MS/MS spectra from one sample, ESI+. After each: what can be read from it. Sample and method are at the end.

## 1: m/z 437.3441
437.344 (100, C30H45O2+ precursor), 419.332 (3, C30H43O+ (loss of H2O)), 287.238 (2, C20H31O+), 235.172 (2, C15H23O2+), 149.098 (1, C10H13O+), 135.119 (1, C10H15+), 233.193 (1, C16H25O+), 149.134 (1, C11H17+), 173.135 (1, C13H17+), 191.183 (1, C14H23+), 420.340 (1), 215.144 (1, C15H19O+), 95.087 (1, C7H11+), 215.179 (1, C16H23+), 177.167 (1), 123.117 (1, C9H15+), 423.367 (1), 213.127 (1, C15H17O+), 189.165 (1, C14H21+), 121.102 (1, C9H13+), 109.102 (1, C8H13+), 133.102 (1, C10H13+), 205.200 (1), 159.117 (1, C12H15+), 231.140 (1, C15H19O2+), 175.150 (1, C13H19+), 227.145 (1, C16H19O+), 187.154 (1)
-> Composition C30H45O2+; not identified further. A better scan would help confirm this. Estimated probability 0.97. It comes off at 8.9 min.
Chance of each structure for C30H44O2 [M+H]+: CC1CCC2(C)CCC3(C)C(=CC(=O)C4C5(C)C=CC(=O)C(C)(C)C5CCC43C)C2C1C (in silico) 5% | CC1(C)CCC2(C)CCC3(C)C(=CC(=O)C4C5(C)C=CC(=O)C(C)(C)C5CCC43C)C2C1 (in silico) 5% | none of these 90%

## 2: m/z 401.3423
401.343 (100, C27H45O2+ precursor), 399.309 (52), 291.269 (43, C20H35O+), 383.331 (35, C27H43O+ (loss of H2O)), 95.086 (22, C7H11+), 159.119 (18, C12H15+), 175.114 (18, C12H15O+), 109.102 (16, C8H13+), 365.322 (11, C27H41+ (loss of 2 H2O)), 161.097 (11, C11H13O+), 157.102 (10, C12H13+), 123.117 (10, C9H15+), 145.101 (10, C11H13+), 292.273 (10), 384.335 (10), 107.087 (9, C8H11+), 173.131 (9, C13H17+), 135.114 (9), 253.197 (8), 163.148 (8, C12H19+), 133.102 (7, C10H13+), 149.133 (7, C11H17+), 121.104 (7), 105.072 (7, C8H9+), 97.102 (7, C7H13+), 163.075 (7, C10H11O2+), 105.034 (6, C7H5O+), 175.152 (6)
-> Composition C27H45O2+; not identified further. A better scan would help confirm this. Estimated probability 0.98. It comes off at 9.0 min.

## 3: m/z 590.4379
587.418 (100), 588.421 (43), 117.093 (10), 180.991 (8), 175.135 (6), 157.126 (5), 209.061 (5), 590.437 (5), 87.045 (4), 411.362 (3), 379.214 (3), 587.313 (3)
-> Formula candidates: C30H60N3O8+ 0.17. It comes off at 8.4 min.

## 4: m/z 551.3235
551.325 (100, C33H44FN2O4+ precursor), 449.257 (11), 477.250 (10, C30H34FO4+ (loss of C3H10N2)), 495.262 (6), 451.272 (5), 549.311 (4), 133.087 (4), 549.379 (4), 478.252 (3), 89.059 (2), 496.269 (2), 421.194 (2, C25H26FN2O3+), 450.258 (2), 452.268 (2), 477.201 (2), 177.118 (1), 395.200 (1), 338.107 (1), 349.197 (1), 493.252 (1, C29H34FN2O4+ (loss of C4H10)), 127.148 (1, C9H19+)
-> Best ion formula, uncertain: C33H44FN2O4+. A better scan would help confirm this. Estimated probability 0.73. It comes off at 8.5 min.
Chance of each structure for C33H43FN2O4 [M+H]+: Cc1nc2c(cc(C3CCC(C)(C)CC3)n2C)c(-c2cc(F)c3c(c2C)CCCO3)c1C(OC(C)(C)C)C(=O)O 27% | none of these 73%

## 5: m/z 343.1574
105.035 (100, C7H5O+), 163.078 (90, C10H11O2+), 164.081 (14), 106.038 (6)
-> Tentatively Di(propylene glycol) dibenzoate, CC(COCC(C)OC(=O)c1ccccc1)OC(=O)c1ccccc1 (C20H22O5, [M+H]+). Estimated probability 0.61. It comes off at 8.3 min.
Chance of each structure for C20H22O5 [M+H]+: Di(propylene glycol) dibenzoate, CC(COCC(C)OC(=O)c1ccccc1)OC(=O)c1ccccc1 61% | 2-(2-benzoyloxypropoxy)propyl benzoate, CC(COC(=O)c1ccccc1)OCC(C)OC(=O)c1ccccc1 11% | 3-(3-benzoyloxypropoxy)propyl benzoate, O=C(OCCCOCCCOC(=O)c1ccccc1)c1ccccc1 10% | 2-(1-benzoyloxypropan-2-yloxy)propyl benzoate, CC(COC(=O)c1ccccc1)OC(C)COC(=O)c1ccccc1 9% | none of these 9%

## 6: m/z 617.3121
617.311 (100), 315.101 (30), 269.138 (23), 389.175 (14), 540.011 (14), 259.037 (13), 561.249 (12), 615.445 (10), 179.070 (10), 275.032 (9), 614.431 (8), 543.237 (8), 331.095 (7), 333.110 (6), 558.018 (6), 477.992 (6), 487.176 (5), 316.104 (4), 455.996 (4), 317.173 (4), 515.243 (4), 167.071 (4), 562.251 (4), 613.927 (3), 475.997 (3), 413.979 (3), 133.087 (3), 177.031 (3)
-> Mass differences fit C4H8 to 561.249. Formula candidates: C37H45O8+ 0.14. It comes off at 8.4 min.

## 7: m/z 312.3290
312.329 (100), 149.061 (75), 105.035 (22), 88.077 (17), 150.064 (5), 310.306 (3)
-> Composition C20H42NO+; not identified further. A better scan would help confirm this. It comes off at 8.9 min.

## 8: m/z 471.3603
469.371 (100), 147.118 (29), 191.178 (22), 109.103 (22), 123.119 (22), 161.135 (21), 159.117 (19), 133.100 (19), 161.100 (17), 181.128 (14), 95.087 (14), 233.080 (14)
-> Small ions: 123.119 C9H15+, 109.103 C8H13+, 95.087 C7H11+. It comes off at 8.5 min.

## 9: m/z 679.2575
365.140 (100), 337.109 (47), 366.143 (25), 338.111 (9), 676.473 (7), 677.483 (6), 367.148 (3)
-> Formula candidates: C33H43O15+ 0.34; C40H39O10+ 0.08. It comes off at 8.3 min.

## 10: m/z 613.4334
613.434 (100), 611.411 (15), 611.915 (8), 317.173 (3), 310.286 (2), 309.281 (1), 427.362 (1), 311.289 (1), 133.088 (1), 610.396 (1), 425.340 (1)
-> Composition C32H62NaO9+; not identified further. This ion alone may not settle the call. It comes off at 8.5 min.

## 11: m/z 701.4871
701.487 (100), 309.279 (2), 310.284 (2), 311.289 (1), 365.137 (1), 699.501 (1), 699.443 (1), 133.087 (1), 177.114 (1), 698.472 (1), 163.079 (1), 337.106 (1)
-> Best ion formula, uncertain: C36H70NaO11+. A better scan would help confirm this. It comes off at 8.5 min.

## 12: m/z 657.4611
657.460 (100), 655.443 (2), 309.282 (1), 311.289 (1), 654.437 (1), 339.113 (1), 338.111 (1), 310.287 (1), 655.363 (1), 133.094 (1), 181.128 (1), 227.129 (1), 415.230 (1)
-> Best ion formula, uncertain: C34H66NaO10+. A better scan would help confirm this. It comes off at 8.5 min.

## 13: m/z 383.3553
109.103 (100, C8H13+), 381.328 (14), 129.049 (10), 81.072 (10, C6H9+), 110.104 (9), 381.137 (6), 95.086 (6, C7H11+), 105.070 (5, C8H9+)
-> Likely formula C24H46O3 ([M+H]+, ion C24H47O3+). Estimated probability 0.80. It comes off at 8.7 min.

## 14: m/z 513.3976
203.181 (100, C15H23+), 189.165 (48, C14H21+), 191.182 (47, C14H23+), 204.185 (17), 511.402 (14), 201.166 (11, C15H21+), 513.398 (11, C33H53O4+ precursor), 453.378 (11, C31H49O2+ (loss of C2H4O2)), 147.119 (10, C11H15+), 135.119 (10, C10H15+), 263.204 (9, C17H27O2+), 393.355 (9, C29H45+), 133.104 (8), 217.197 (8, C16H25+), 190.167 (8), 175.150 (7, C13H19+), 119.087 (7, C9H11+), 231.213 (6, C17H27+), 192.185 (6), 163.150 (5, C12H19+), 123.118 (5, C9H15+), 257.225 (5, C19H29+), 187.152 (5), 109.102 (4, C8H13+), 95.086 (4, C7H11+), 229.196 (4, C17H25+), 161.133 (4, C12H17+), 249.186 (4, C16H25O2+)
-> Best ion formula, uncertain: C33H53O4+. Estimated probability 0.78. It comes off at 8.9 min.

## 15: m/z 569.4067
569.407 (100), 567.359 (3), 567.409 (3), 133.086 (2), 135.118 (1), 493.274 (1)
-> Best ion formula, uncertain: C30H58NaO8+. This ion alone may not settle the call. It comes off at 8.6 min.

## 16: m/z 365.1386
365.138 (100, C22H21O5+ precursor), 159.118 (47, C12H15+), 145.103 (43, C11H13+), 133.102 (24, C10H13+), 147.118 (21, C11H15+), 131.086 (18, C10H11+), 81.071 (16, C6H9+), 95.087 (14, C7H11+), 105.071 (13, C8H9+), 173.134 (13), 157.101 (12, C12H13+), 109.102 (11, C8H13+), 117.072 (11, C9H9+), 119.086 (10, C9H11+), 107.086 (7, C8H11+), 143.087 (7, C11H11+), 241.196 (7), 163.149 (6), 149.135 (6), 79.056 (6, C6H7+), 199.148 (6), 243.101 (6, C15H15O3+), 227.182 (5), 161.137 (5), 135.118 (5, C10H15+), 171.117 (5, C13H15+), 121.103 (5, C9H13+), 187.148 (5)
-> Best ion formula, uncertain: C22H21O5+. Estimated probability 0.64. It comes off at 8.8 min.

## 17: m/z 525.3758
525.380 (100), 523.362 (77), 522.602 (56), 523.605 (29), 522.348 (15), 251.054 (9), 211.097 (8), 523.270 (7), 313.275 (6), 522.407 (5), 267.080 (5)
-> Best ion formula, uncertain: C28H54NaO7+. A better scan would help confirm this. It comes off at 8.6 min.

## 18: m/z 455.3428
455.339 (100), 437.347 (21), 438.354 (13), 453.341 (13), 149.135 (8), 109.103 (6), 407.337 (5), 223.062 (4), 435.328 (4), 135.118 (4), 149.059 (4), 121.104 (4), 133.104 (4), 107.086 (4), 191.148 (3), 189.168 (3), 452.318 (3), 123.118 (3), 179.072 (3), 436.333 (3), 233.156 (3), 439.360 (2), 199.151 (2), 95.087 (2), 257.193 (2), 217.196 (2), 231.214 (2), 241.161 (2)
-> Mass differences fit CH4S to 407.337. Small ions: 149.135 C11H17+, 135.118 C10H15+, 123.118 C9H15+, 109.103 C8H13+, 95.087 C7H11+. It comes off at 8.5 min.

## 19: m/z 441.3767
439.322 (100), 405.358 (32, C30H45+ (loss of 2 H2O)), 161.134 (28, C12H17+), 149.135 (27, C11H17+), 147.118 (25, C11H15+), 438.509 (23), 95.087 (23, C7H11+), 121.103 (21, C9H13+), 135.119 (21, C10H15+), 133.103 (21, C10H13+), 201.166 (19, C15H21+), 137.135 (19, C10H17+), 205.198 (19, C15H25+), 189.164 (18, C14H21+), 173.135 (17, C13H17+), 175.152 (17), 93.072 (16, C7H9+), 109.101 (15, C8H13+), 107.088 (15, C8H11+), 123.119 (14), 187.153 (13), 119.086 (13, C9H11+), 199.153 (13), 425.343 (12, C29H45O2+ (loss of CH4)), 427.357 (12, C29H47O2+ (loss of CH2)), 439.507 (11), 271.244 (11, C20H31+), 215.183 (11, C16H23+)
-> Composition C30H49O2+; not identified further. A better scan would help confirm this. Estimated probability 0.97. It comes off at 8.4 min.
Chance of each structure for C30H52O4 [M+H-2H2O]+: Protopanaxatriol, CC(C)=CCCC(C)(O)C1CCC2(C)C1C(O)CC1C3(C)CCC(O)C(C)(C)C3C(O)CC12C 30% | none of these 70%

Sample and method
Organism or sample type: Homo sapiens
Acquired on: maXis
Preparation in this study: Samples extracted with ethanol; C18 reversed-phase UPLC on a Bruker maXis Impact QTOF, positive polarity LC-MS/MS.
Sample metadata: clinical group: healthy late preterm infant; material: oral cavity swab; method: C18 RP-UPLC maXis Impact positive mode
